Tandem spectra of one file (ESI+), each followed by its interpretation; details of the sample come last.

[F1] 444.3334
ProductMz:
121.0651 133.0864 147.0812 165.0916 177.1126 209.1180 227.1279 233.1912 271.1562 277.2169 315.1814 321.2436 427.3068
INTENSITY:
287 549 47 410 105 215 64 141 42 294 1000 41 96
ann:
[C8H9O+] - [C10H11O+] [C10H13O2+] - [C12H17O3+] [C12H19O4+] [C16H25O+ (*CCOc1ccc(C(C)(C)CC(C)(C)C)cc1)] - - [C16H27O6+ (*c1ccc(OCCOCCOCCOCCOCCO)cc1)] - [C24H43O6+ (NH3 lost)]
Assignment: [M+NH4]+ of C24H42O6, probably CC(C)(C)CC(C)(C)c1ccc(OCCOCCOCCOCCOCCO)cc1. Likely class: Benzene and substituted derivatives. Estimated probability 0.71. Retention 6.3 min.
Possible structures for C24H42O6 [M+NH4]+ (probability): CC(C)(C)CC(C)(C)c1ccc(OCCOCCOCCOCCOCCO)cc1, p=71%; CCCCCC(C)(C)c1ccc(OCCOCCOCCOCCOCCO)cc1, p=4%; something else, p=25%

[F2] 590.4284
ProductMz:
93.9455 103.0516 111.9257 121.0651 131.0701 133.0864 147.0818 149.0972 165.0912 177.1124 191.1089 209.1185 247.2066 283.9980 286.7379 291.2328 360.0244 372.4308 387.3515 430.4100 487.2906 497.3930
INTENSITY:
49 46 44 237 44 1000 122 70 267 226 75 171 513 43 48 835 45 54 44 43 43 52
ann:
- - - [C8H9O+] [C6H11O3+] - [C10H11O+] [C10H13O+] [C10H13O2+] - - [C12H17O3+] [C17H27O+] - - [C19H31O2+] - - - - - -
Assignment: [M+NH4]+ of C31H56O9; a weak lead is CCCCCCCCCc1ccc(OCCOCCOCCOCCOCCOCCOCCOCCO)cc1 or something close to it. Estimated probability 0.52. Retention 6.1 min.
Possible structures for C31H56O9 [M+NH4]+ (probability): CCCCCCCCCc1ccc(OCCOCCOCCOCCOCCOCCOCCOCCO)cc1, p=29%; CCC(C)CCC(CC)c1ccc(OCCOCCOCCOCCOCCOCCOCCOCCO)cc1, p=4%; CCCCCCC(C)(C)c1ccc(OCCOCCOCCOCCOCCOCCOCCOCCO)cc1, p=4%; CCCCC(CCCC)c1ccc(OCCOCCOCCOCCOCCOCCOCCOCCO)cc1, p=3%; something else, p=60%

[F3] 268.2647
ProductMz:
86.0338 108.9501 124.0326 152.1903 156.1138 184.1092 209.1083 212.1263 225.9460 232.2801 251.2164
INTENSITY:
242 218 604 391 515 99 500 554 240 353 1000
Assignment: The ion is C17H34NO+. A better scan would help confirm this. Much of the strong signal is not assigned to this ion. Retention 6.2 min.

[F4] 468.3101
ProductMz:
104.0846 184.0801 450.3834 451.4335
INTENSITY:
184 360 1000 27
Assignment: Ion formula probably C22H47NO7P+. A better scan would help confirm this. Much of the strong signal is not assigned to this ion. Retention 6.4 min.

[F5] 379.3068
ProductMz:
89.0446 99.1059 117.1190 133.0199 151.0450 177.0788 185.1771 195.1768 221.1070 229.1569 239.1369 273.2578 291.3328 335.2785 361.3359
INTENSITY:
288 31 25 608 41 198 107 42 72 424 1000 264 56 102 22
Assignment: The ion is C20H43O6+. A better scan would help confirm this. Much of the strong signal is not assigned to this ion. Retention 6.3 min.

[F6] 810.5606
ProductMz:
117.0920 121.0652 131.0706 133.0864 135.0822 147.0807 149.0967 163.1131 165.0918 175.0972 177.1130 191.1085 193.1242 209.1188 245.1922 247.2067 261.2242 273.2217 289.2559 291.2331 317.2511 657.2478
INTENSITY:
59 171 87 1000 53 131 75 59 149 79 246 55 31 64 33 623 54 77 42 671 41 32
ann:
[C6H13O2+] [C8H9O+] [C6H11O3+] [C6H13O3+] - [C10H11O+] [C10H13O+] [C11H15O+] [C10H13O2+] [C8H15O4+] [C8H17O4+] - - [C12H17O3+] - [C17H27O+] - [C19H29O+] - [C19H31O2+] - -
Assignment: [M+NH4]+ of C41H76O14; a weak lead is CCCCCCCCCc1ccc(OCCOCCOCCOCCOCCOCCOCCOCCOCCOCCOCCOCCOCCO)cc1 or something close to it. Likely class: Phenol ethers. Estimated probability 0.53. Retention 6.3 min.
Possible structures for C41H76O14 [M+NH4]+ (probability): CCCCCCCCCc1ccc(OCCOCCOCCOCCOCCOCCOCCOCCOCCOCCOCCOCCOCCO)cc1, p=38%; CCC(C)CCC(CC)c1ccc(OCCOCCOCCOCCOCCOCCOCCOCCOCCOCCOCCOCCOCCO)cc1, p=6%; CCCCCCC(C)(C)c1ccc(OCCOCCOCCOCCOCCOCCOCCOCCOCCOCCOCCOCCOCCO)cc1, p=5%; CCCCCC(C)(CC)c1ccc(OCCOCCOCCOCCOCCOCCOCCOCCOCCOCCOCCOCCOCCO)cc1, p=4%; something else, p=47%

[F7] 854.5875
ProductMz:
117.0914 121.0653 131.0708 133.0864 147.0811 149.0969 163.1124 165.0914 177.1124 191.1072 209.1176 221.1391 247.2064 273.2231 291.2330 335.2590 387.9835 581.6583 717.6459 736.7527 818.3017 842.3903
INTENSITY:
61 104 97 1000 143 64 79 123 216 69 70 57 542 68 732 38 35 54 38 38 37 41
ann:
[C6H13O2+] [C8H9O+] [C6H11O3+] [C6H13O3+] [C10H11O+] [C10H13O+] [C11H15O+] [C10H13O2+] [C8H17O4+] [C12H15O2+] [C12H17O3+] [C10H21O5+] [C17H27O+] [C19H29O+] [C19H31O2+] - - - - - - -
Assignment: [M+NH4]+ of C43H80O15; a weak lead is CCCCCCCCCc1ccc(OCCOCCOCCOCCOCCOCCOCCOCCOCCOCCOCCOCCOCCOCCO)cc1 or something close to it. Likely class: Phenol ethers. Estimated probability 0.51. Retention 6.2 min.
Possible structures for C43H80O15 [M+NH4]+ (probability): CCCCCCCCCc1ccc(OCCOCCOCCOCCOCCOCCOCCOCCOCCOCCOCCOCCOCCOCCO)cc1, p=23%; CCC(C)CCC(CC)c1ccc(OCCOCCOCCOCCOCCOCCOCCOCCOCCOCCOCCOCCOCCOCCO)cc1, p=4%; CCCCCCC(C)(C)c1ccc(OCCOCCOCCOCCOCCOCCOCCOCCOCCOCCOCCOCCOCCOCCO)cc1, p=3%; something else, p=70%

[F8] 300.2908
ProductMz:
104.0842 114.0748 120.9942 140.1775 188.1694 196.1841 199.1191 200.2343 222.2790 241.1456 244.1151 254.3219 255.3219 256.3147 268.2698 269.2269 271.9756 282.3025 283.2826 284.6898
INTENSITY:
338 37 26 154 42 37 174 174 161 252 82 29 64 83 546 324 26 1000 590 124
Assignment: Ion formula probably C18H38NO2+. Much of the strong signal is not assigned to this ion. Retention 6.2 min.

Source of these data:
Species: Homo sapiens
Acquired on: LTQ Orbitrap Velos
Strain: HEK293T
Material: cells
Time: 48 h
Treatment: viral protein NSP10 plasmid
Dataset: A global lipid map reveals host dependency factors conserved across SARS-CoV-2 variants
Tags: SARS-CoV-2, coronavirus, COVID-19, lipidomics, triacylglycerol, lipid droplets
